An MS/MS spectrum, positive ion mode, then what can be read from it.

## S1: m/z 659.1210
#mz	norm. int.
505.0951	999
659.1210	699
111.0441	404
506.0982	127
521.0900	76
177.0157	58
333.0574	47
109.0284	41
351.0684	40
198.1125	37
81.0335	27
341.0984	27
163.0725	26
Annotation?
Likely formula C28H28O17 ([M+Na]+, ion C28H28NaO17+). Confidence 0.89. RT = 255 s.
Fragment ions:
  109.0284 = C6H5O2+
  111.0441 = C6H7O2+
  177.0157 = C7H6NaO4+
  333.0574 = C14H14NaO8+
  505.0951 = C21H22NaO13+
  521.0900 = C21H22NaO14+
  659.1210 = precursor

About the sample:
Organism: Alternaria
Mass spectrometer: Q Exactive
Sample metadata: extract: ethyl acetate; time: 3 weeks; method: C18 reverse phase, positive ESI, Q Exactive; material: fungal culture extract
Project: Chemical and Genetic Fungal Diversity
